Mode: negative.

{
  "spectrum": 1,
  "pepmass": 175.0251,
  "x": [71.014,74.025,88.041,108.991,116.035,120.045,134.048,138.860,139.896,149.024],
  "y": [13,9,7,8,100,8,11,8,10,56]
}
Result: Low-mass fragments fit 71.014 C3H3O2-. No confident formula. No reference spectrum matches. It comes off at 2.8 min. CE 30.

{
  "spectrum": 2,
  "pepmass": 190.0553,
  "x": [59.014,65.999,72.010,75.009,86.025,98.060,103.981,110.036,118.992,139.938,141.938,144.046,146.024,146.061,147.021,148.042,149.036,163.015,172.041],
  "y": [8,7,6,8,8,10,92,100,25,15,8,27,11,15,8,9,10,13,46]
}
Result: Low-mass fragments fit 86.025 C3H4NO2-, 75.009 C2H3O3-, 59.014 C2H3O2-. No confident formula. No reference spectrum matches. It comes off at 2.8 min. CE 30.

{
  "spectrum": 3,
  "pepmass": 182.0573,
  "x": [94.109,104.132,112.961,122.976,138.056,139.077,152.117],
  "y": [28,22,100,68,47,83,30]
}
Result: Tentative composition C7H8N3O3-. This ion alone may not settle the call. Some main peaks are unassigned, so the spectrum may be mixed. It comes off at 2.8 min. CE 30.

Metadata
MS platform: Thermo Orbitrap Exploris 120
Run details: run type: pooled QC; chromatography: HILIC; ACQUITY UPLC BEH Amide (150 x 2.1 mm, 1.7 μm); material: Tumor cells
Study: Comparative Untargeted Metabolomics of TIGAR-Knockout and Control HT29 CL.16E Cells
